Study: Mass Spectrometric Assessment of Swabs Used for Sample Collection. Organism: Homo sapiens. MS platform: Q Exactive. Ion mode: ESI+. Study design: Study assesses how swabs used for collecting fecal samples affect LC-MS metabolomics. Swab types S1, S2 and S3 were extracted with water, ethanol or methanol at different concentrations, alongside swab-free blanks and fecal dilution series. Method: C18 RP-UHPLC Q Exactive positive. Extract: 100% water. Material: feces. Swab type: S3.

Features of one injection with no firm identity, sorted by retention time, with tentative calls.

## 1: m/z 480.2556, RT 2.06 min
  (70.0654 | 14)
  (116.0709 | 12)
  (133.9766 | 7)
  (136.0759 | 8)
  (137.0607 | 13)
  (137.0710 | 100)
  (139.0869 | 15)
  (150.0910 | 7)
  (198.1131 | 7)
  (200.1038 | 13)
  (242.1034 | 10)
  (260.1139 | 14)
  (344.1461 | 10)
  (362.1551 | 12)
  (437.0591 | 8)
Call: Fragments with one fitting formula: 139.0869 C7H11N2O+, 137.0710 C7H9N2O+, 136.0759 C8H10NO+, 116.0709 C5H10NO2+, 70.0654 C4H8N+. Tentative formulas, best first: C20H38N3O10+ (84% of fragment height).

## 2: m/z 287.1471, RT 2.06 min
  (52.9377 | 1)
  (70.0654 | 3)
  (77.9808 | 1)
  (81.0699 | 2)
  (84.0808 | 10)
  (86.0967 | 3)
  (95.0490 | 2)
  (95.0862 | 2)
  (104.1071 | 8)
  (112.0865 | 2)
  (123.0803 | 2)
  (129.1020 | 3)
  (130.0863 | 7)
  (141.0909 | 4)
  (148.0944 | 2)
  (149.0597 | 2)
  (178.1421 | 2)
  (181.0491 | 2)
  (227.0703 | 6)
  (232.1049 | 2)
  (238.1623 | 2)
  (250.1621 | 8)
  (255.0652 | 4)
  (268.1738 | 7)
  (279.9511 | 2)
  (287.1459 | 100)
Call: Fragments with one fitting formula: 141.0909 C8H13O2+, 130.0863 C6H12NO2+, 123.0803 C8H11O+, 112.0865 C5H10N3+, 104.1071 C5H14NO+, 95.0862 C7H11+, 95.0490 C6H7O+, 86.0967 C5H12N+, 84.0808 C5H10N+, 81.0699 C6H9+, 70.0654 C4H8N+. Often a marker: 104.1071 (choline), 86.0967 (leucine or isoleucine immonium), 84.0808 (lysine or pipecolate immonium); isomers are possible.

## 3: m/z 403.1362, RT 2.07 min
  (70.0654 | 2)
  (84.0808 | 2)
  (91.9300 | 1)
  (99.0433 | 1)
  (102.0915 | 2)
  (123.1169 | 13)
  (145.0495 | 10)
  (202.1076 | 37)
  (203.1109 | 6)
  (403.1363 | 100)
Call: Fragments with one fitting formula: 123.1169 C9H15+, 84.0808 C5H10N+, 70.0654 C4H8N+.

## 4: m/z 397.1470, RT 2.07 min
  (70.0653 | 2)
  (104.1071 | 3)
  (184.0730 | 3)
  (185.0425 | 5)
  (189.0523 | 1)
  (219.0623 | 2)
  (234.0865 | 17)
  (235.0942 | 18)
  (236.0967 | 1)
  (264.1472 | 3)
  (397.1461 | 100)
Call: Losses from the precursor: C6H10O5 to 235.0942. Fragments with one fitting formula: 104.1071 C5H14NO+, 70.0653 C4H8N+. Often a marker: 104.1071 (choline); isomers are possible.

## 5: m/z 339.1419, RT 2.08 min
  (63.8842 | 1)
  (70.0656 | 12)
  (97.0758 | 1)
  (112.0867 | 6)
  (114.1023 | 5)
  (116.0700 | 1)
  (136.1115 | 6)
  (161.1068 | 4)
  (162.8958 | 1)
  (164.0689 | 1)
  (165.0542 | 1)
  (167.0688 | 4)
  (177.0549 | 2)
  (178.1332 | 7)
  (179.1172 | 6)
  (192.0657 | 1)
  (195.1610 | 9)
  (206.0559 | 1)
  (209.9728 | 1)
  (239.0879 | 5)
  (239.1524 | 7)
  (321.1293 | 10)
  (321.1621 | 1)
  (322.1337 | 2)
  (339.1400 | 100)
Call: Fragments with one fitting formula: 114.1023 C5H12N3+, 112.0867 C5H10N3+, 97.0758 C5H9N2+, 70.0656 C4H8N+. Often a marker: 70.0656 (proline immonium); isomers are possible.

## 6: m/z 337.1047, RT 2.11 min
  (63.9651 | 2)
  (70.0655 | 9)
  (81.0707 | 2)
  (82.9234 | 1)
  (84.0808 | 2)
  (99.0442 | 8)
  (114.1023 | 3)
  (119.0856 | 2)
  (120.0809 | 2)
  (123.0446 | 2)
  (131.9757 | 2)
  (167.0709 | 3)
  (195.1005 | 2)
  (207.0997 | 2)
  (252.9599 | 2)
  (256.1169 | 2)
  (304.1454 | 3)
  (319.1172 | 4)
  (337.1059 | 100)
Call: Fragments with one fitting formula: 167.0709 C9H11O3+, 123.0446 C7H7O2+, 120.0809 C8H10N+, 119.0856 C9H11+, 114.1023 C5H12N3+, 99.0442 C5H7O2+, 84.0808 C5H10N+, 70.0655 C4H8N+. Often a marker: 120.0809 (phenylalanine immonium), 84.0808 (lysine or pipecolate immonium), 70.0655 (proline immonium); isomers are possible.

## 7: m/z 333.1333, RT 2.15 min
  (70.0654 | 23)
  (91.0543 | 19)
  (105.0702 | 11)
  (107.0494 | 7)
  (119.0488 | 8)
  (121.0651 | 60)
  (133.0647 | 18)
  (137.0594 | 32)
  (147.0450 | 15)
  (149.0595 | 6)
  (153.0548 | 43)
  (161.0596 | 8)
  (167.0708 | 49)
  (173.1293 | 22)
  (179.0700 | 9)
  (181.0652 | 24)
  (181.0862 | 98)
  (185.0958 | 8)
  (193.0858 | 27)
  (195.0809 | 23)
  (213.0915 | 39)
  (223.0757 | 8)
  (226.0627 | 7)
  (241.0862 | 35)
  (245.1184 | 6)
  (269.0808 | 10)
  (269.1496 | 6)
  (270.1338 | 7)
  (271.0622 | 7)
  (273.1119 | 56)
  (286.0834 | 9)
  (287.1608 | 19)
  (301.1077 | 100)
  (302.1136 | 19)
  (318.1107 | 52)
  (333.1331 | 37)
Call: Losses from the precursor: CH4O to 301.1077, C2H4O2 to 273.1119. Fragments with one fitting formula: 167.0708 C9H11O3+, 153.0548 C8H9O3+, 121.0651 C8H9O+, 107.0494 C7H7O+, 105.0702 C8H9+, 91.0543 C7H7+, 70.0654 C4H8N+. Often a marker: 91.0543 (benzyl or tropylium), 70.0654 (proline immonium); isomers are possible.

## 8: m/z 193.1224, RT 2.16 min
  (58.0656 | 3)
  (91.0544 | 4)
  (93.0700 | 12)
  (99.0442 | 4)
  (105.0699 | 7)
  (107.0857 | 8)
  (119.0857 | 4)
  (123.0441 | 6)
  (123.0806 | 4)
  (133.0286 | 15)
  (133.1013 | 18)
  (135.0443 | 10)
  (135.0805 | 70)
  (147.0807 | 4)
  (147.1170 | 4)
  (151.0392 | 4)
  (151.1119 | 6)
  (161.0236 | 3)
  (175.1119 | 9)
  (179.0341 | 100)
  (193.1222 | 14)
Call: Ion formula C12H17O2+; adduct and structure open.

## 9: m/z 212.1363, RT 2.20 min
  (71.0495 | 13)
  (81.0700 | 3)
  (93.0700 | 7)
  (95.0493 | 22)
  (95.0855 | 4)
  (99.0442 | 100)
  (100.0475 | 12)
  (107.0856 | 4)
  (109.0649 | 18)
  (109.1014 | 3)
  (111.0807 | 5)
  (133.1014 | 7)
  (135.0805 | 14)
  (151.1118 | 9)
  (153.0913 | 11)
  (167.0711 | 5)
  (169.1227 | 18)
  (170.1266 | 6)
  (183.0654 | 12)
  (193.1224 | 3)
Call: Ion formula C12H19O3+; adduct and structure open. The selected precursor is its M+1 isotope peak. Estimated probability 0.98.

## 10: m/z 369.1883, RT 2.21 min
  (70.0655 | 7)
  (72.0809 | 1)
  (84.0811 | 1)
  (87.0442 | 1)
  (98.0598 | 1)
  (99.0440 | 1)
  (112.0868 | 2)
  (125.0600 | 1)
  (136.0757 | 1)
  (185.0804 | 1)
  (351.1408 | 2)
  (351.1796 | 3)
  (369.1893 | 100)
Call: Fragments with one fitting formula: 136.0757 C8H10NO+, 125.0600 C7H9O2+, 112.0868 C5H10N3+, 99.0440 C5H7O2+, 98.0598 C5H8NO+, 87.0442 C4H7O2+, 84.0811 C5H10N+, 72.0809 C4H10N+, 70.0655 C4H8N+. Often a marker: 70.0655 (proline immonium); isomers are possible.

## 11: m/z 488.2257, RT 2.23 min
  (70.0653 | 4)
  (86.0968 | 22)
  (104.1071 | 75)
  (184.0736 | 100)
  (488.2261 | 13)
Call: Fragments with one fitting formula: 104.1071 C5H14NO+, 86.0968 C5H12N+. Often a marker: 104.1071 (choline); isomers are possible.

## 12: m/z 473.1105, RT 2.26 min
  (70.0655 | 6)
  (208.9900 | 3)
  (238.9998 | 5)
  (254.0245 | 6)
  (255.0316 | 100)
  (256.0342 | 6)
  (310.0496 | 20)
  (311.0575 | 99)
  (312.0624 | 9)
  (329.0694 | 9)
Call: Losses from the precursor: C6H10O5 to 311.0575. Fragments with one fitting formula: 70.0655 C4H8N+.

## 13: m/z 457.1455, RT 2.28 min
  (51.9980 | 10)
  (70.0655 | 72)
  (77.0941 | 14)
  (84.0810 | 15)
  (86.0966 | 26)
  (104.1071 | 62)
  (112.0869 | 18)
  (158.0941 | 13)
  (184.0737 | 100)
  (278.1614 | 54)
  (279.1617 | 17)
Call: Fragments with one fitting formula: 112.0869 C5H10N3+, 104.1071 C5H14NO+, 86.0966 C5H12N+, 84.0810 C5H10N+, 70.0655 C4H8N+. Often a marker: 104.1071 (choline), 84.0810 (lysine or pipecolate immonium), 70.0655 (proline immonium); isomers are possible. Tentative formulas, best first: C19H26N6NaO2S2+ (89% of fragment height).

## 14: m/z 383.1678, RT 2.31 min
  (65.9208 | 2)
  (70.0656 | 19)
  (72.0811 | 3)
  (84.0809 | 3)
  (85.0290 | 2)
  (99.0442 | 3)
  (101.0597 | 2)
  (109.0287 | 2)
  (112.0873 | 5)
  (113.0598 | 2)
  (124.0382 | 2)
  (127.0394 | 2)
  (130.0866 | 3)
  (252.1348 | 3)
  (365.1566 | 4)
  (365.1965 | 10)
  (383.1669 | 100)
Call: Losses from the precursor: H2O to 365.1566. Fragments with one fitting formula: 130.0866 C6H12NO2+, 127.0394 C6H7O3+, 113.0598 C6H9O2+, 112.0873 C5H10N3+, 109.0287 C6H5O2+, 101.0597 C5H9O2+, 99.0442 C5H7O2+, 85.0290 C4H5O2+, 84.0809 C5H10N+, 72.0811 C4H10N+, 70.0656 C4H8N+. Often a marker: 84.0809 (lysine or pipecolate immonium), 70.0656 (proline immonium); isomers are possible.

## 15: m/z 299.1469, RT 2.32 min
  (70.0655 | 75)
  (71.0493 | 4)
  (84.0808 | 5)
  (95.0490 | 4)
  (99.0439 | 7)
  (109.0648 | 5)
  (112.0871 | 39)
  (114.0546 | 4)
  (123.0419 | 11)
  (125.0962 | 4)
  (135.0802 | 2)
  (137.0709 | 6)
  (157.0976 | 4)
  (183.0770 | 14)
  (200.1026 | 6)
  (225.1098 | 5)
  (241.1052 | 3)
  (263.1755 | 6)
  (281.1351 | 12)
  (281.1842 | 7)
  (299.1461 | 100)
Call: Tentative formulas, best first: C11H19N6O4+ (91% of fragment height). Top candidate: [M+H]+ of C11H18N6O4. If C11H19N6O4+: peaks explained: 281.1351 C11H17N6O3+, 241.1052 C8H13N6O3+, 225.1098 C8H13N6O2+, 200.1026 C8H14N3O3+, 183.0770 C8H11N2O3+, 157.0976 C7H13N2O2+, 137.0709 C7H9N2O+, 114.0546 C5H8NO2+, 112.0871 C5H10N3+, 109.0648 C7H9O+, 99.0439 C5H7O2+, 95.0490 C6H7O+, 84.0808 C5H10N+, 71.0493 C4H7O+, 70.0655 C4H8N+.

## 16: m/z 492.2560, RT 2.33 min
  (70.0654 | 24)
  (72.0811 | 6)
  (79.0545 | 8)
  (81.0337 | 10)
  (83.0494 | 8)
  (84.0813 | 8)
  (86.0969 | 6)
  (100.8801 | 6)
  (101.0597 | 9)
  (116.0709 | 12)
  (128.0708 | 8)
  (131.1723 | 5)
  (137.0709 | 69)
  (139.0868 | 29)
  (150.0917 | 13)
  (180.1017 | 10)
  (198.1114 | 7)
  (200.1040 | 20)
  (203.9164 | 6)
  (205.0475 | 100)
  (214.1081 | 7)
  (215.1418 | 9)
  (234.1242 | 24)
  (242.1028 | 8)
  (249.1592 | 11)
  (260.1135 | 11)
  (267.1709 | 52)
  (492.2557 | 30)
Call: Fragments with one fitting formula: 150.0917 C9H12NO+, 139.0868 C7H11N2O+, 137.0709 C7H9N2O+, 128.0708 C6H10NO2+, 116.0709 C5H10NO2+, 101.0597 C5H9O2+, 86.0969 C5H12N+, 84.0813 C5H10N+, 83.0494 C5H7O+, 81.0337 C5H5O+, 79.0545 C6H7+, 72.0811 C4H10N+, 70.0654 C4H8N+. Often a marker: 70.0654 (proline immonium); isomers are possible.
